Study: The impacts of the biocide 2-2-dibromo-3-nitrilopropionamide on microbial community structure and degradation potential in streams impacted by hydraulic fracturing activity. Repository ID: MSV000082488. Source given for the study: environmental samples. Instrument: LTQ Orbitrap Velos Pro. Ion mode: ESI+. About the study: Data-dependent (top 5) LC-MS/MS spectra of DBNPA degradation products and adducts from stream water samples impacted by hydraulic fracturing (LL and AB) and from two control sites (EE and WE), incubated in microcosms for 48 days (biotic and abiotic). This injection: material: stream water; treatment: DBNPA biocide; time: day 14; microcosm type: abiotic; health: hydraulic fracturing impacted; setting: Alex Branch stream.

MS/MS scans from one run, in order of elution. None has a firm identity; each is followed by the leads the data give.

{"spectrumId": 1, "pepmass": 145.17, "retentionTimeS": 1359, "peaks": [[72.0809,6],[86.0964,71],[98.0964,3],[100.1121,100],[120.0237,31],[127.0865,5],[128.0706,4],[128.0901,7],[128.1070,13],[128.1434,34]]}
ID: Small ions: 128.1434 C8H18N+, 100.1121 C6H14N+, 86.0964 C5H12N+, 72.0809 C4H10N+. Often a marker: 86.0964 (leucine or isoleucine immonium); isomers are possible. Formula: undetermined. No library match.

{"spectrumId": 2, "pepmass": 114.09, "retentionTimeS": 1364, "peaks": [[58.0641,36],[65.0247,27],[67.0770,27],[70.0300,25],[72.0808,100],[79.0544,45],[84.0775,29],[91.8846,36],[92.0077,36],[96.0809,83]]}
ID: Small ions: 96.0809 C6H10N+, 72.0808 C4H10N+, 58.0641 C3H8N+. Formula: undetermined. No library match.

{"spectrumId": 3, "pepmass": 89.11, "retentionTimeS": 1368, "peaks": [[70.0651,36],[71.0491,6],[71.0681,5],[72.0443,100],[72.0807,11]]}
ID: Formula: undetermined. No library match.

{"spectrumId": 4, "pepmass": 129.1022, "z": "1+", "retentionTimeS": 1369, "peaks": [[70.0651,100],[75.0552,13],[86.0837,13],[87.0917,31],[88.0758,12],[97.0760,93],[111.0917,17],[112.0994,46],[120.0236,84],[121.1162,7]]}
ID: Small ions: 111.0917 C6H11N2+, 97.0760 C5H9N2+, 88.0758 C4H10NO+, 87.0917 C4H11N2+, 75.0552 C2H7N2O+, 70.0651 C4H8N+. Often a marker: 70.0651 (proline immonium); isomers are possible. Formula: undetermined. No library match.

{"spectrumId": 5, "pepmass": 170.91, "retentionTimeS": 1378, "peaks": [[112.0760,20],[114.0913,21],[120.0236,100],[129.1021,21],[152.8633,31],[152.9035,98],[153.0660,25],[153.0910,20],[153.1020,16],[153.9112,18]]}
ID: Formula: undetermined. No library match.

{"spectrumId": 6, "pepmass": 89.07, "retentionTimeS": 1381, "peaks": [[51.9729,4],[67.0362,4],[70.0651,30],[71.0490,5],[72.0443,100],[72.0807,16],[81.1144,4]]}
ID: Small ions: 72.0443 C3H6NO+. Formula: undetermined. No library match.

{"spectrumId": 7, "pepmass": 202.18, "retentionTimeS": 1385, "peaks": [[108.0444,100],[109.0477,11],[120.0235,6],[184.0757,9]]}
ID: Formula: undetermined. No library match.

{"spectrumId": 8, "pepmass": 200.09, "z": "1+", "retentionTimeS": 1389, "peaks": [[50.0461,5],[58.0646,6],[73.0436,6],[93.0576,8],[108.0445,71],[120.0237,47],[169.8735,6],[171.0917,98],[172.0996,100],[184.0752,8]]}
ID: Small ions: 58.0646 C3H8N+. Formula: undetermined. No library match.

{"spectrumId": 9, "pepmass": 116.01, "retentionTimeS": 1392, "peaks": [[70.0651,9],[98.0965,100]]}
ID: Formula: undetermined. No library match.

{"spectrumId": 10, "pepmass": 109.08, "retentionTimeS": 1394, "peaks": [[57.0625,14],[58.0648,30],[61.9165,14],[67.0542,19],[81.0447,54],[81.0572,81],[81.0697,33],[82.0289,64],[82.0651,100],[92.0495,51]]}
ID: Formula: undetermined. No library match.

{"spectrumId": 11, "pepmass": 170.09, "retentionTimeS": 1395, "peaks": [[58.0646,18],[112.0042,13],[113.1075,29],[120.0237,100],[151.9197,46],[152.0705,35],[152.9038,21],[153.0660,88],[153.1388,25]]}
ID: Small ions: 58.0646 C3H8N+. Formula: undetermined. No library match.

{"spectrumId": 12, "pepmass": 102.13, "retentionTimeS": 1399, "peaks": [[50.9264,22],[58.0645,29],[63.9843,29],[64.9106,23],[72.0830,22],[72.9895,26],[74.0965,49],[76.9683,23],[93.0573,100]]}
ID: Formula: undetermined. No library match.

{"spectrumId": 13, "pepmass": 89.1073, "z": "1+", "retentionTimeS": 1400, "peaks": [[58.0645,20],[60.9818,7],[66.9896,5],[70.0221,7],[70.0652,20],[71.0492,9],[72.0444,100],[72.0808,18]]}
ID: Small ions: 72.0808 C4H10N+, 58.0645 C3H8N+. Formula: undetermined. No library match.

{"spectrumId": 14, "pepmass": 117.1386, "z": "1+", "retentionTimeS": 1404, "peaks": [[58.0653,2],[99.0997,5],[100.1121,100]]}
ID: Small ions: 100.1121 C6H14N+. Formula: undetermined. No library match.

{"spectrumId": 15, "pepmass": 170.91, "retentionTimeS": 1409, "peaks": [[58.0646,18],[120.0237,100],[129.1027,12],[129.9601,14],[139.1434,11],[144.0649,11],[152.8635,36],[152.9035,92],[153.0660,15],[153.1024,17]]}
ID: Formula: undetermined. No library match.

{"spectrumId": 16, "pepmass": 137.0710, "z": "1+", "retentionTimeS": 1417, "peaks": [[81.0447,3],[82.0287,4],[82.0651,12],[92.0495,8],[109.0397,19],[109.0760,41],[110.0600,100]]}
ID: Small ions: 109.0760 C6H9N2+, 109.0397 C5H5N2O+, 92.0495 C6H6N+, 82.0651 C5H8N+. Formula: undetermined. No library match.

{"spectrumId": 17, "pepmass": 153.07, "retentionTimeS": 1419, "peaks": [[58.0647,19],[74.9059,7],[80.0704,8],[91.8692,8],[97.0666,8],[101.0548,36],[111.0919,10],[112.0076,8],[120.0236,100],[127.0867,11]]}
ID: Small ions: 58.0647 C3H8N+. Formula: undetermined. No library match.

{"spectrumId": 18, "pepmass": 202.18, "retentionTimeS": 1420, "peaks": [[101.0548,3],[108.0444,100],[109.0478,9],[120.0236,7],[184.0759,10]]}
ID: Formula: undetermined. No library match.

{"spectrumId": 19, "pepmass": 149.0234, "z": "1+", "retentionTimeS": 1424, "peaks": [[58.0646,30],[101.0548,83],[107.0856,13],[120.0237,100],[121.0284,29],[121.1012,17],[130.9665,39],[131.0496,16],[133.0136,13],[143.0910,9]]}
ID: Formula: undetermined. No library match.

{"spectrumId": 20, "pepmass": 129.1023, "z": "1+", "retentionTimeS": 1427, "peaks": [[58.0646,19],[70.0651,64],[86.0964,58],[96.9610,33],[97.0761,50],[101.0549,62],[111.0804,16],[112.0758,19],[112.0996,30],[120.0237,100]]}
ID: Small ions: 97.0761 C5H9N2+, 86.0964 C5H12N+, 70.0651 C4H8N+, 58.0646 C3H8N+. Often a marker: 86.0964 (leucine or isoleucine immonium), 70.0651 (proline immonium); isomers are possible. Formula: undetermined. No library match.

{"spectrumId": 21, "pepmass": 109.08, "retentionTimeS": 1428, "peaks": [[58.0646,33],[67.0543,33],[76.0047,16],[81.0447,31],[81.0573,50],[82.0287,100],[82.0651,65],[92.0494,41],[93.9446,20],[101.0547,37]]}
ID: Formula: undetermined. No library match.

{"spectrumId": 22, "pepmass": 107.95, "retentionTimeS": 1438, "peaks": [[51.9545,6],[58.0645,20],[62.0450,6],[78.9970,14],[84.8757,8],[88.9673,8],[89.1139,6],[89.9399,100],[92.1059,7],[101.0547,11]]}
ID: Formula: undetermined. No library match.

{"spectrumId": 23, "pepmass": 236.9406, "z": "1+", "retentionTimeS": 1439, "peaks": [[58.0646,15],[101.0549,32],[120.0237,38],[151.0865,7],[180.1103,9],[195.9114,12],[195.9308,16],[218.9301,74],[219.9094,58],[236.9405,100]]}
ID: Formula: undetermined. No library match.

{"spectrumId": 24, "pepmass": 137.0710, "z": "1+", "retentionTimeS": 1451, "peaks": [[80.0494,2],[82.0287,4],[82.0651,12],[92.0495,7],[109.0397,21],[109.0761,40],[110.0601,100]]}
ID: Small ions: 109.0761 C6H9N2+, 109.0397 C5H5N2O+, 92.0495 C6H6N+, 82.0651 C5H8N+. Formula: undetermined. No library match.

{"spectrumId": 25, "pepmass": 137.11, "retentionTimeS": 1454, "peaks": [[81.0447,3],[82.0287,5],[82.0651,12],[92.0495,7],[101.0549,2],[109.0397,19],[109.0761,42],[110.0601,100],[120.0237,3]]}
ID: Formula: undetermined. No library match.

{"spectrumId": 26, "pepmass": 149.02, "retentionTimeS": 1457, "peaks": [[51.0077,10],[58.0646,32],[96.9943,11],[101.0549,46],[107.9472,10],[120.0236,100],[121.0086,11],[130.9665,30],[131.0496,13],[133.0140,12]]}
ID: Formula: undetermined. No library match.

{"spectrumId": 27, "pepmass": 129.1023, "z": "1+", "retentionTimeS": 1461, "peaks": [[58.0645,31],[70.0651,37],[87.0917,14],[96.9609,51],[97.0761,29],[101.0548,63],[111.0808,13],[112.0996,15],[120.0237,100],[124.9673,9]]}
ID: Small ions: 97.0761 C5H9N2+, 87.0917 C4H11N2+, 70.0651 C4H8N+, 58.0645 C3H8N+. Often a marker: 70.0651 (proline immonium); isomers are possible. Formula: undetermined. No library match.

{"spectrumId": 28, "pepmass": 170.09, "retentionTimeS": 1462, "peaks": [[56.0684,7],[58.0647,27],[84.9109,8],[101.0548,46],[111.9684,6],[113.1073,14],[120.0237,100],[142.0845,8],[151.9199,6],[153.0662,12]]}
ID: Small ions: 58.0647 C3H8N+. Formula: undetermined. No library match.

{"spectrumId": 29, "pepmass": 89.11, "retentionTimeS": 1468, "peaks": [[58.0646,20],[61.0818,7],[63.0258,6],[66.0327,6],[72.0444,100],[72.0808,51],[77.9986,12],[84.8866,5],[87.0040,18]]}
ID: Formula: undetermined. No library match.

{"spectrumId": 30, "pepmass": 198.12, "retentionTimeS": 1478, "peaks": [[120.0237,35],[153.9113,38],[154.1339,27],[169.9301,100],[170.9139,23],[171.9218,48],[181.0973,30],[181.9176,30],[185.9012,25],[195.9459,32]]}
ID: Formula: undetermined. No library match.

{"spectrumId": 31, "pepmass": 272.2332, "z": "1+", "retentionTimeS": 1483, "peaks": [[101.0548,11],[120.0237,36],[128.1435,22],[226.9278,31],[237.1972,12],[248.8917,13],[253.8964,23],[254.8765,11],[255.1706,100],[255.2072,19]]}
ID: Small ions: 128.1435 C8H18N+. Formula: undetermined. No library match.

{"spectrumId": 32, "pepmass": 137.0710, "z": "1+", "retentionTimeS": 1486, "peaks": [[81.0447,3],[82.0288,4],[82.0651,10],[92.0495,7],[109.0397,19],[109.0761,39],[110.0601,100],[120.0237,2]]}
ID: Small ions: 109.0761 C6H9N2+, 109.0397 C5H5N2O+, 92.0495 C6H6N+, 82.0651 C5H8N+. Formula: undetermined. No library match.

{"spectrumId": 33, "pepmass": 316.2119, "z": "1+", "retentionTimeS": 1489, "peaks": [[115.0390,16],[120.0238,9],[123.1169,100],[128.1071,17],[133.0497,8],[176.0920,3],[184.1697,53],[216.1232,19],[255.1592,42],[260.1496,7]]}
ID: Small ions: 123.1169 C9H15+, 115.0390 C5H7O3+. Formula: undetermined. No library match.

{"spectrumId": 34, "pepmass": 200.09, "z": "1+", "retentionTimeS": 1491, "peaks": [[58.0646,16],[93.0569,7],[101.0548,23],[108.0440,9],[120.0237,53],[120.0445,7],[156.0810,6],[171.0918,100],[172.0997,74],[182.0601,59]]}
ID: Small ions: 58.0646 C3H8N+. Formula: undetermined. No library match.
